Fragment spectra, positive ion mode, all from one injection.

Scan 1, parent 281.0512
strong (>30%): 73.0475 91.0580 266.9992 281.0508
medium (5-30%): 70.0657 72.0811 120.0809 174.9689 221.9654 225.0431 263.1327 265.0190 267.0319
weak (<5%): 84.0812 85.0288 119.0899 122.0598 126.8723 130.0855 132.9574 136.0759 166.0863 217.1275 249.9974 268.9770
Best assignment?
Reads as siloxane background ion. RT 0.5 min.

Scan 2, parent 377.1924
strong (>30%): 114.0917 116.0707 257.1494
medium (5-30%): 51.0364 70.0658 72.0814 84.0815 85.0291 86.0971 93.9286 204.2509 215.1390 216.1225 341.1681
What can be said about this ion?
Ion formula probably C16H29N2O8+. The call may need more than this one scan. RT 0.7 min.
Peaks: 257.1494 = C12H21N2O4+ loss of C4H8O4; 215.1390 = C10H19N2O3+ loss of C6H10O5; 116.0707 = C5H10NO2+; 114.0917 = C6H12NO+; 86.0971 = C5H12N+; 85.0291 = C4H5O2+; 84.0815 = C5H10N+; 72.0814 = C4H10N+; 70.0658 = C4H8N+

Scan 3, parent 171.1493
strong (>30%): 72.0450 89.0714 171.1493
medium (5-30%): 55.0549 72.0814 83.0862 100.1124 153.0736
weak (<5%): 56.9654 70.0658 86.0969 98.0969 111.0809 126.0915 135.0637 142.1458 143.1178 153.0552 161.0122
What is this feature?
C9H19N2O+; most likely C9H18N2O as [M+H]+. No structure assigned. RT 0.5 min.
Peaks: 171.1493 = C9H19N2O+ precursor; 143.1178 = C7H15N2O+ loss of C2H4; 100.1124 = C6H14N+ loss of C3H5NO; 98.0969 = C6H12N+ loss of C3H7NO; 89.0714 = C3H9N2O+ loss of C6H10; 86.0969 = C5H12N+ loss of C4H7NO; 83.0862 = C6H11+ loss of C3H8N2O; 72.0814 = C4H10N+ loss of C5H9NO; 72.0450 = C3H6NO+ loss of C6H13N; 55.0549 = C4H7+ loss of C5H12N2O
Structure candidates for C9H18N2O [M+H]+, most likely first: 3-Cyclohexyl-1,1-dimethylurea, CN(C)C(=O)NC1CCCCC1 0.27; not listed 0.73

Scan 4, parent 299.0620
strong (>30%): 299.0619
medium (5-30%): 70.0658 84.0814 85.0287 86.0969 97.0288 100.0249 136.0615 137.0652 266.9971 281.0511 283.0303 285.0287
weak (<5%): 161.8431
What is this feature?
Losses from the precursor: H2O to 281.0511. Low-mass fragments fit 97.0288 C5H5O2+, 86.0969 C5H12N+, 85.0287 C4H5O2+, 84.0814 C5H10N+, 70.0658 C4H8N+. Often a marker: 86.0969 (leucine or isoleucine immonium), 84.0814 (lysine or pipecolate immonium), 70.0658 (proline immonium); isomers are possible. RT 0.5 min.

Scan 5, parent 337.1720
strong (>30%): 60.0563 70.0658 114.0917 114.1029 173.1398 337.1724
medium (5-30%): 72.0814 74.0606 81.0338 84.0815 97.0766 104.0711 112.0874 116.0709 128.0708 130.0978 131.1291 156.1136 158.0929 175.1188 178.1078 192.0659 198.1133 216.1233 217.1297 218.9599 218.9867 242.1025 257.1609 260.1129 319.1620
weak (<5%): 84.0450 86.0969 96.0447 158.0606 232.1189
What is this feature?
Ion formula probably C12H25N4O7+. RT 0.5 min.
Peaks: 337.1724 = C12H25N4O7+ precursor; 319.1620 = C12H23N4O6+ loss of H2O; 260.1129 = C11H18NO6+ loss of CH7N3O; 257.1609 = C11H21N4O3+ loss of CH4O4; 242.1025 = C11H16NO5+ loss of CH9N3O2; 232.1189 = C10H18NO5+ loss of C2H7N3O2; 217.1297 = C8H17N4O3+ loss of C4H8O4; 216.1233 = C10H18NO4+ loss of C2H7N3O3; 198.1133 = C10H16NO3+ loss of C2H9N3O4; 192.0659 = C10H10NO3+ loss of C2H15N3O4; 178.1078 = C7H16NO4+ loss of C5H9N3O3; 175.1188 = C6H15N4O2+ loss of C6H10O5; 173.1398 = C7H17N4O+ loss of C5H8O6; 158.0929 = C6H12N3O2+ loss of C6H13NO5; 158.0606 = C10H8NO+ loss of C2H17N3O6; 156.1136 = C7H14N3O+ loss of C5H11NO6; 131.1291 = C5H15N4+; 130.0978 = C5H12N3O+; 128.0708 = C6H10NO2+; 116.0709 = C5H10NO2+; 114.1029 = C5H12N3+; 114.0917 = C6H12NO+; 112.0874 = C5H10N3+; 104.0711 = C4H10NO2+; 97.0766 = C5H9N2+; 96.0447 = C5H6NO+; 86.0969 = C5H12N+; 84.0815 = C5H10N+; 84.0450 = C4H6NO+; 81.0338 = C5H5O+; 74.0606 = C3H8NO+; 72.0814 = C4H10N+; 70.0658 = C4H8N+

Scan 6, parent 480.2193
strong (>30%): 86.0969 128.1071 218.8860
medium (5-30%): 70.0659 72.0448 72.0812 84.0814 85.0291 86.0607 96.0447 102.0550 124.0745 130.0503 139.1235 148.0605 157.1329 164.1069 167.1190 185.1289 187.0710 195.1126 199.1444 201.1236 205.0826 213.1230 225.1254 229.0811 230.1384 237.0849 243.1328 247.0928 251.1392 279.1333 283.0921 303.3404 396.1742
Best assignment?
Low-mass fragments fit 139.1235 C8H15N2+, 130.0503 C5H8NO3+, 128.1071 C7H14NO+, 102.0550 C4H8NO2+, 96.0447 C5H6NO+, 86.0969 C5H12N+, 86.0607 C4H8NO+, 85.0291 C4H5O2+, 84.0814 C5H10N+, 72.0812 C4H10N+, 72.0448 C3H6NO+. Often a marker: 86.0969 (leucine or isoleucine immonium); isomers are possible. RT 0.6 min.

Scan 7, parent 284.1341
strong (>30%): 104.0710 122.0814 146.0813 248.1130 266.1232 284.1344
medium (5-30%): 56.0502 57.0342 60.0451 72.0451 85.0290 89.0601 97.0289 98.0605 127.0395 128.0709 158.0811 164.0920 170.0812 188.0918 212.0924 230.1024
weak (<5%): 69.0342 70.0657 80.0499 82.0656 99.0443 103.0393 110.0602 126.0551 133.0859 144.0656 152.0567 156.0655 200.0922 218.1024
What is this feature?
[M+H]+ of C10H21NO8; probably O=CC(NCC(O)C(O)CO)C(O)C(O)C(O)CO or a near isomer. Likely class: Organooxygen compounds. RT 0.5 min.
Peaks: 284.1344 = C10H22NO8+ precursor; 266.1232 = C10H20NO7+ loss of H2O; 248.1130 = C10H18NO6+ loss of 2 H2O; 230.1024 = C10H16NO5+ loss of 3 H2O; 218.1024 = C9H16NO5+ loss of CH6O3; 212.0924 = C10H14NO4+ loss of H8O4; 200.0922 = C9H14NO4+ loss of CH8O4; 188.0918 = C8H14NO4+ loss of C2H8O4; 170.0812 = C8H12NO3+ loss of C2H10O5; 164.0920 = C6H14NO4+ loss of C4H8O4; 158.0811 = C7H12NO3+ loss of C3H10O5; 146.0813 = C6H12NO3+ loss of C4H10O5; 128.0709 = C6H10NO2+ loss of C4H12O6; 127.0395 = C6H7O3+ loss of C4H15NO5; 122.0814 = C4H12NO3+ loss of C6H10O5; 110.0602 = C6H8NO+ loss of C4H14O7; 104.0710 = C4H10NO2+ loss of C6H12O6; 98.0605 = C5H8NO+ loss of C5H14O7; 97.0289 = C5H5O2+ loss of C5H17NO6; 89.0601 = C4H9O2+ loss of C6H13NO6; 85.0290 = C4H5O2+ loss of C6H17NO6; 72.0451 = C3H6NO+; 69.0342 = C4H5O+; 60.0451 = C2H6NO+; 57.0342 = C3H5O+; 56.0502 = C3H6N+
Structure candidates for C10H21NO8 [M+H]+, most likely first: O=CC(NCC(O)C(O)CO)C(O)C(O)C(O)CO 0.13; O=C(CNC(CO)(CO)CO)C(O)C(O)C(O)CO (in silico) 0.06; not listed 0.81

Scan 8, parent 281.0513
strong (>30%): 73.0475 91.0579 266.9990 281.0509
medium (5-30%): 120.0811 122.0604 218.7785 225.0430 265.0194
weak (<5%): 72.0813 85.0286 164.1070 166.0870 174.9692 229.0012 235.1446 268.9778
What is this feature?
Reads as siloxane background ion. RT 0.6 min.

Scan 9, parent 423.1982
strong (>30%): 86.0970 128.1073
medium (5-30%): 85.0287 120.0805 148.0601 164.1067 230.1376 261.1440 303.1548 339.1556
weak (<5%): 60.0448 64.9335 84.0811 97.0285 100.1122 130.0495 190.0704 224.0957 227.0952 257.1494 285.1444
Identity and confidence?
[M+H]+ of C17H30N2O10; a weak lead is N-Fructosyl isoleucylglutamate, CCC(C)C(NCC1(O)OCC(O)C(O)C1O)C(=O)NC(CCC(=O)O)C(=O)O or something close to it. RT 0.6 min.
Peaks: 339.1556 = C16H23N2O6+ loss of CH8O4; 257.1494 = C12H21N2O4+ loss of C5H10O6; 164.1067 = C10H14NO+; 148.0601 = C5H10NO4+; 128.1073 = C7H14NO+; 120.0805 = C8H10N+; 100.1122 = C6H14N+; 86.0970 = C5H12N+; 85.0287 = C4H5O2+
Structure candidates for C17H30N2O10 [M+H]+, most likely first: N-Fructosyl isoleucylglutamate, CCC(C)C(NCC1(O)OCC(O)C(O)C1O)C(=O)NC(CCC(=O)O)C(=O)O 0.17; not listed 0.83

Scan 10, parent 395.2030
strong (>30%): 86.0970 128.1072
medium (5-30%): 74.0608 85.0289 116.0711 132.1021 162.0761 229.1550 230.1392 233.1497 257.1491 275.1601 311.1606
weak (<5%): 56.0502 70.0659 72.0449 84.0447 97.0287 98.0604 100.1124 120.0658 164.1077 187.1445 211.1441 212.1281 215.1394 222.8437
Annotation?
Ion formula probably C16H31N2O9+. RT 0.7 min.
Peaks: 311.1606 = C15H23N2O5+ loss of CH8O4; 275.1601 = C12H23N2O5+ loss of C4H8O4; 233.1497 = C10H21N2O4+ loss of C6H10O5; 230.1392 = C11H20NO4+ loss of C5H11NO5; 229.1550 = C11H21N2O3+ loss of C5H10O6; 162.0761 = C6H12NO4+; 132.1021 = C6H14NO2+; 128.1072 = C7H14NO+; 120.0658 = C4H10NO3+; 116.0711 = C5H10NO2+; 100.1124 = C6H14N+; 98.0604 = C5H8NO+; 86.0970 = C5H12N+; 85.0289 = C4H5O2+; 74.0608 = C3H8NO+; 70.0659 = C4H8N+

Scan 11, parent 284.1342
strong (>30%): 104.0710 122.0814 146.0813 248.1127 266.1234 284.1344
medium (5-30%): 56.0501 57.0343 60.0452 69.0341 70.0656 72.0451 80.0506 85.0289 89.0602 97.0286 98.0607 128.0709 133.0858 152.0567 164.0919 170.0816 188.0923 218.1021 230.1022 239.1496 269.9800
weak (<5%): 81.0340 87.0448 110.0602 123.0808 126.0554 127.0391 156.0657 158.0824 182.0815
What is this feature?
[M+H]+ of C10H21NO8; probably O=CC(NCC(O)C(O)CO)C(O)C(O)C(O)CO or a near isomer. RT 0.6 min.
Peaks: 284.1344 = C10H22NO8+ precursor; 266.1234 = C10H20NO7+ loss of H2O; 248.1127 = C10H18NO6+ loss of 2 H2O; 230.1022 = C10H16NO5+ loss of 3 H2O; 218.1021 = C9H16NO5+ loss of CH6O3; 188.0923 = C8H14NO4+ loss of C2H8O4; 170.0816 = C8H12NO3+ loss of C2H10O5; 164.0919 = C6H14NO4+ loss of C4H8O4; 158.0824 = C7H12NO3+ loss of C3H10O5; 152.0567 = C4H10NO5+ loss of C6H12O3; 146.0813 = C6H12NO3+ loss of C4H10O5; 133.0858 = C6H13O3+ loss of C4H9NO5; 128.0709 = C6H10NO2+ loss of C4H12O6; 126.0554 = C6H8NO2+ loss of C4H14O6; 123.0808 = C8H11O+ loss of C2H11NO7; 122.0814 = C4H12NO3+ loss of C6H10O5; 110.0602 = C6H8NO+ loss of C4H14O7; 104.0710 = C4H10NO2+ loss of C6H12O6; 98.0607 = C5H8NO+ loss of C5H14O7; 97.0286 = C5H5O2+ loss of C5H17NO6; 89.0602 = C4H9O2+ loss of C6H13NO6; 85.0289 = C4H5O2+ loss of C6H17NO6; 81.0340 = C5H5O+; 80.0506 = C5H6N+; 72.0451 = C3H6NO+; 70.0656 = C4H8N+; 69.0341 = C4H5O+; 60.0452 = C2H6NO+; 57.0343 = C3H5O+; 56.0501 = C3H6N+
Structure candidates for C10H21NO8 [M+H]+, most likely first: O=CC(NCC(O)C(O)CO)C(O)C(O)C(O)CO 0.13; O=C(CNC(CO)(CO)CO)C(O)C(O)C(O)CO (in silico) 0.06; not listed 0.81

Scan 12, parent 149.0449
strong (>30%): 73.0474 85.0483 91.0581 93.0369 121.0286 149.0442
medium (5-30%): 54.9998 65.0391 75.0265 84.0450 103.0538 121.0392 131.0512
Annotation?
Low-mass fragments fit 84.0450 C4H6NO+. Often a marker: 84.0450 (glutamate or glutamine fragment); isomers are possible. RT 0.5 min.

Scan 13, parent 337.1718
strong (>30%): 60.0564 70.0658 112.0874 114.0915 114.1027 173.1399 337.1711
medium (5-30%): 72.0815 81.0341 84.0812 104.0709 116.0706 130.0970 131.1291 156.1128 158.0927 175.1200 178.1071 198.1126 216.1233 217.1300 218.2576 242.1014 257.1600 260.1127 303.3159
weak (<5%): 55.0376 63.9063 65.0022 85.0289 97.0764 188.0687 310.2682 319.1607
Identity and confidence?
Ion formula probably C12H25N4O7+. RT 0.6 min.
Peaks: 337.1711 = C12H25N4O7+ precursor; 217.1300 = C8H17N4O3+ loss of C4H8O4; 216.1233 = C10H18NO4+ loss of C2H7N3O3; 198.1126 = C10H16NO3+ loss of C2H9N3O4; 178.1071 = C7H16NO4+ loss of C5H9N3O3; 175.1200 = C6H15N4O2+ loss of C6H10O5; 173.1399 = C7H17N4O+ loss of C5H8O6; 158.0927 = C6H12N3O2+ loss of C6H13NO5; 156.1128 = C7H14N3O+ loss of C5H11NO6; 131.1291 = C5H15N4+; 130.0970 = C5H12N3O+; 116.0706 = C5H10NO2+; 114.1027 = C5H12N3+; 114.0915 = C6H12NO+; 112.0874 = C5H10N3+; 104.0709 = C4H10NO2+; 97.0764 = C5H9N2+; 85.0289 = C4H5O2+; 84.0812 = C5H10N+; 81.0341 = C5H5O+; 72.0815 = C4H10N+; 70.0658 = C4H8N+; 65.0022 = C4HO+

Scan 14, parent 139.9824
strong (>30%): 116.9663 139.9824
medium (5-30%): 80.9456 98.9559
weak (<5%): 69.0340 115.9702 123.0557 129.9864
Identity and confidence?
Reads as inorganic or metal-containing ion. RT 0.7 min.

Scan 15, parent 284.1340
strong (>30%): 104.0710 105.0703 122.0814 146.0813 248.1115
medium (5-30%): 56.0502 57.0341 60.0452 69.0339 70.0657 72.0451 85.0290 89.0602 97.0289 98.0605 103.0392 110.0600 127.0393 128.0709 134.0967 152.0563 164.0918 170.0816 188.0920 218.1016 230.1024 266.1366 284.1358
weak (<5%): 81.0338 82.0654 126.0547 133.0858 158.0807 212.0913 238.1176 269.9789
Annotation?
[M+H]+ of C10H21NO8; probably O=CC(NCC(O)C(O)CO)C(O)C(O)C(O)CO or a near isomer. Likely class: Organooxygen compounds. RT 0.4 min.
Peaks: 284.1358 = C10H22NO8+ precursor; 230.1024 = C10H16NO5+ loss of 3 H2O; 188.0920 = C8H14NO4+ loss of C2H8O4; 170.0816 = C8H12NO3+ loss of C2H10O5; 164.0918 = C6H14NO4+ loss of C4H8O4; 158.0807 = C7H12NO3+ loss of C3H10O5; 152.0563 = C4H10NO5+ loss of C6H12O3; 146.0813 = C6H12NO3+ loss of C4H10O5; 134.0967 = C9H12N+ loss of CH10O8; 133.0858 = C6H13O3+ loss of C4H9NO5; 128.0709 = C6H10NO2+ loss of C4H12O6; 127.0393 = C6H7O3+ loss of C4H15NO5; 126.0547 = C6H8NO2+ loss of C4H14O6; 122.0814 = C4H12NO3+ loss of C6H10O5; 110.0600 = C6H8NO+ loss of C4H14O7; 105.0703 = C8H9+ loss of C2H13NO8; 104.0710 = C4H10NO2+ loss of C6H12O6; 103.0392 = C4H7O3+ loss of C6H15NO5; 98.0605 = C5H8NO+ loss of C5H14O7; 97.0289 = C5H5O2+ loss of C5H17NO6; 89.0602 = C4H9O2+ loss of C6H13NO6; 85.0290 = C4H5O2+ loss of C6H17NO6; 82.0654 = C5H8N+; 81.0338 = C5H5O+; 72.0451 = C3H6NO+; 70.0657 = C4H8N+; 69.0339 = C4H5O+; 60.0452 = C2H6NO+; 57.0341 = C3H5O+; 56.0502 = C3H6N+
Structure candidates for C10H21NO8 [M+H]+, most likely first: O=CC(NCC(O)C(O)CO)C(O)C(O)C(O)CO 0.13; O=C(CNC(CO)(CO)CO)C(O)C(O)C(O)CO (in silico) 0.06; not listed 0.81

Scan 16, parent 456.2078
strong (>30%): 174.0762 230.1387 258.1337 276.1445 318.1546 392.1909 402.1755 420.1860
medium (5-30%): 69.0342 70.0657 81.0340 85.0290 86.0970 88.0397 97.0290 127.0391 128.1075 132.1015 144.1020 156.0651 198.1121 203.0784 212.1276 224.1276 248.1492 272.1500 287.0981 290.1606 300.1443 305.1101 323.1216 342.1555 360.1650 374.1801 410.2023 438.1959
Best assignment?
C18H34NO12+; most likely C18H33NO12 as [M+H]+. No structure assigned. RT 0.5 min.
Peaks: 410.2023 = C17H32NO10+ loss of CH2O2; 342.1555 = C16H24NO7+ loss of C2H10O5; 290.1606 = C13H24NO6+ loss of C5H10O6; 287.0981 = C9H19O10+ loss of C9H15NO2; 276.1445 = C12H22NO6+ loss of C6H12O6; 272.1500 = C13H22NO5+ loss of C5H12O7; 258.1337 = C12H20NO5+ loss of C6H14O7; 248.1492 = C11H22NO5+; 230.1387 = C11H20NO4+; 198.1121 = C10H16NO3+; 174.0762 = C7H12NO4+; 156.0651 = C7H10NO3+; 144.1020 = C7H14NO2+; 132.1015 = C6H14NO2+; 128.1075 = C7H14NO+; 127.0391 = C6H7O3+; 97.0290 = C5H5O2+; 88.0397 = C3H6NO2+; 86.0970 = C5H12N+; 85.0290 = C4H5O2+; 81.0340 = C5H5O+; 70.0657 = C4H8N+; 69.0342 = C4H5O+

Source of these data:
The study covers: Botrytis cinerea, Bacillus subtilis
MS platform: Q Exactive HF
Preparation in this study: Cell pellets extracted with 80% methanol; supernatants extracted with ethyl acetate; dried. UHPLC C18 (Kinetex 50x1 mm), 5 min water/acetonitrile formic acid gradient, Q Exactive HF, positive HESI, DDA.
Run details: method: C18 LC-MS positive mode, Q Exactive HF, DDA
Study: Botrytis-Bacillus - Interaction
MassIVE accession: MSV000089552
